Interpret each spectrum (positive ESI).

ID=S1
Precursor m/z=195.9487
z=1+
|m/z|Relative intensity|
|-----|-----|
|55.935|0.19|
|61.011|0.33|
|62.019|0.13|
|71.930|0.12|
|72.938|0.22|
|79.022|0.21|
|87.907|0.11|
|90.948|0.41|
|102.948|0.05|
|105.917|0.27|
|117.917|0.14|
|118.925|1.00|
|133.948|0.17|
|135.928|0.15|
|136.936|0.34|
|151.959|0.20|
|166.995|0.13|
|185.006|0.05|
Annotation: Likely inorganic or metal-containing ion. tR 0.9 min.

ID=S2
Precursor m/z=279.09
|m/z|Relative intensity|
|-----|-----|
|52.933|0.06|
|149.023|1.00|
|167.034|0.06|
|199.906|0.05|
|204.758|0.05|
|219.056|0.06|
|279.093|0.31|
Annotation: No annotation. tR 0.6 min.

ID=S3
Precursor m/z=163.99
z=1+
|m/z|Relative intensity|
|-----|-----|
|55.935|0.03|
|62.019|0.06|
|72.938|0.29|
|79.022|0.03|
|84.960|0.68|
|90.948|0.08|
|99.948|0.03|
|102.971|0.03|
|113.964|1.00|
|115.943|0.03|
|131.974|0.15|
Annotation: Likely inorganic or metal-containing ion. tR 0.8 min.

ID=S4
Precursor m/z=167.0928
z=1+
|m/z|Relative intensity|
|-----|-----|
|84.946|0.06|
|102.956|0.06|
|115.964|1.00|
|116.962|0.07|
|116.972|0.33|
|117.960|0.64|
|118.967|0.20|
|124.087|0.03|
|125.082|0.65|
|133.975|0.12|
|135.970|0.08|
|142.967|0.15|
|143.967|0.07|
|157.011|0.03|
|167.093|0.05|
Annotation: Likely inorganic or metal-containing ion. tR 0.8 min.

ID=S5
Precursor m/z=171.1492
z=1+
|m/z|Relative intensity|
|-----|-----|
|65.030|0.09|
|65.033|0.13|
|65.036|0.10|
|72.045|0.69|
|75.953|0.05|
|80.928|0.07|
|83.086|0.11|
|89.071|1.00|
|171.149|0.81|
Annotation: Fragments with one fitting formula: 89.071 C3H9N2O+, 83.086 C6H11+, 72.045 C3H6NO+. tR 0.2 min.

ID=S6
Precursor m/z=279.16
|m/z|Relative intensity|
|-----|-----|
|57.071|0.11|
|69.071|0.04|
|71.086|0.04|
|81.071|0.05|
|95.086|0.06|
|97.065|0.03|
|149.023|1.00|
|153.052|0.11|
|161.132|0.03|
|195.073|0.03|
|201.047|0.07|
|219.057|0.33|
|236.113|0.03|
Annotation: Fragments with one fitting formula: 95.086 C7H11+, 81.071 C6H9+, 57.071 C4H9+. tR 0.8 min.

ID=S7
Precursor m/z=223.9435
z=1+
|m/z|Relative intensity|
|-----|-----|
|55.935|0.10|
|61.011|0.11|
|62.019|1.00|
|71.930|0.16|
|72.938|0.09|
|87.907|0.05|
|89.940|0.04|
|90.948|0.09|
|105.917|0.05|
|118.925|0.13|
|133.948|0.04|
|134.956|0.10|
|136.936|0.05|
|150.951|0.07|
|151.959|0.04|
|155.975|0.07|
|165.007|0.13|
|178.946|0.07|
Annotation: Likely inorganic or metal-containing ion. tR 0.9 min.

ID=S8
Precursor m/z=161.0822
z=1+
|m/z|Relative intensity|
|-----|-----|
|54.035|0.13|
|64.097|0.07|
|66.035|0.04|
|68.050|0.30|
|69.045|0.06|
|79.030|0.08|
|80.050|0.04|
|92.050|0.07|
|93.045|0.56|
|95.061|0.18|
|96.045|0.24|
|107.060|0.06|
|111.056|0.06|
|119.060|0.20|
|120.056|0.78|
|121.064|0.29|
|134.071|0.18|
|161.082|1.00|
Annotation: Fragments with one fitting formula: 134.071 C7H8N3+, 120.056 C6H6N3+, 119.060 C7H7N2+, 107.060 C6H7N2+, 96.045 C5H6NO+, 95.061 C5H7N2+, 93.045 C5H5N2+, 92.050 C6H6N+, 80.050 C5H6N+, 79.030 C4H3N2+, 69.045 C3H5N2+. tR 0.8 min.

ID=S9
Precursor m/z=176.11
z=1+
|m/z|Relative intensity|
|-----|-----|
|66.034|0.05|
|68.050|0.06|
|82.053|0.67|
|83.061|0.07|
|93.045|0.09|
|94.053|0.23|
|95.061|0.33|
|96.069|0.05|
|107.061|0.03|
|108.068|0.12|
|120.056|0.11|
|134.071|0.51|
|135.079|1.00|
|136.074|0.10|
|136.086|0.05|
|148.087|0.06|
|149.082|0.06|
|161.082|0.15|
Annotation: Unknown. tR 0.8 min.

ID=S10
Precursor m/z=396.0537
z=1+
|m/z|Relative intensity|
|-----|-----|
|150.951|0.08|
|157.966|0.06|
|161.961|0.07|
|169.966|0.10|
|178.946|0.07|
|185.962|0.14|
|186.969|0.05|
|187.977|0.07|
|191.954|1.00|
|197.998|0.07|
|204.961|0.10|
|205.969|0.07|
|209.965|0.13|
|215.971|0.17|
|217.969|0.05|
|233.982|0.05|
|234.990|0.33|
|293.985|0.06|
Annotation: Likely inorganic or metal-containing ion. tR 0.9 min.

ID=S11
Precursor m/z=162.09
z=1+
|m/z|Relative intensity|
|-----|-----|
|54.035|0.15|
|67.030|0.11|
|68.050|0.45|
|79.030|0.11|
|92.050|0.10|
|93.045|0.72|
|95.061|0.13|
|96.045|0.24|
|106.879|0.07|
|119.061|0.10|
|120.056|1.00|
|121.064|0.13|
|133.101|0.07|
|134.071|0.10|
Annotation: Fragments with one fitting formula: 134.071 C7H8N3+, 120.056 C6H6N3+, 96.045 C5H6NO+, 95.061 C5H7N2+, 93.045 C5H5N2+, 92.050 C6H6N+, 68.050 C4H6N+. tR 0.7 min.

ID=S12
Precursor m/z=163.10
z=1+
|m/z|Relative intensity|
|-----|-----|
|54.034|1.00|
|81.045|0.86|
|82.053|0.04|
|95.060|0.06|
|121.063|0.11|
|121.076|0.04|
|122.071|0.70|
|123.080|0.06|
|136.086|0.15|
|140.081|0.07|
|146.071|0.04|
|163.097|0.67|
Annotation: Fragments with one fitting formula: 81.045 C4H5N2+, 54.034 C3H4N+. tR 0.8 min.

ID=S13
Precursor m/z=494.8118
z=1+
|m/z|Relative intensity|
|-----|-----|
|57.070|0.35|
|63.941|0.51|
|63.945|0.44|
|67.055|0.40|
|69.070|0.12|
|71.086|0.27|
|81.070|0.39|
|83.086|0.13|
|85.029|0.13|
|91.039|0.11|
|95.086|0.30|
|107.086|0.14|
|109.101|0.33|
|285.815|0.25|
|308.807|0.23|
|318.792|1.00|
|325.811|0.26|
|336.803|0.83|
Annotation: Likely inorganic or metal-containing ion. A better scan would help confirm this. tR 0.8 min.

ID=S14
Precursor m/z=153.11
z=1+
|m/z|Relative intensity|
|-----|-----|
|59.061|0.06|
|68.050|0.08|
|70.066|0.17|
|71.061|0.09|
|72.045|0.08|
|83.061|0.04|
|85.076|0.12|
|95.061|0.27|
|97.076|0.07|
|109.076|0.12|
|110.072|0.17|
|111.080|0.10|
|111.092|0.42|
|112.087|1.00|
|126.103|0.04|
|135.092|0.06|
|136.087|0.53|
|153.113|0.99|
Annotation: Fragments with one fitting formula: 85.076 C4H9N2+, 71.061 C3H7N2+, 70.066 C4H8N+. tR 0.8 min.

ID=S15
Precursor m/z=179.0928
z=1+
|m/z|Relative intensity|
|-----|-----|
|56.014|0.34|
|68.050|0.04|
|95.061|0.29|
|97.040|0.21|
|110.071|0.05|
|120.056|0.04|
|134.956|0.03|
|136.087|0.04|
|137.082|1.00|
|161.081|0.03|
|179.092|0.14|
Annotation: Fragments with one fitting formula: 137.082 C6H9N4+, 110.071 C5H8N3+, 97.040 C4H5N2O+, 95.061 C5H7N2+. tR 0.8 min.

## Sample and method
Source: Euphorbiaceae
Mass spectrometer: Q-Exactive Plus
Study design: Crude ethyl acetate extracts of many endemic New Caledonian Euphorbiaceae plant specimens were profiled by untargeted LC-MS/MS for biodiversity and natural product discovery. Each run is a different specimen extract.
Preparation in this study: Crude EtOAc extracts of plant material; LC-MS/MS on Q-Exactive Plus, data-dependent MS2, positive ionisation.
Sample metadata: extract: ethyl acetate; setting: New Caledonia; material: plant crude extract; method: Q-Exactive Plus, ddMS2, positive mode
Dataset: New Caledonian Euphorbiaceae part2
MassIVE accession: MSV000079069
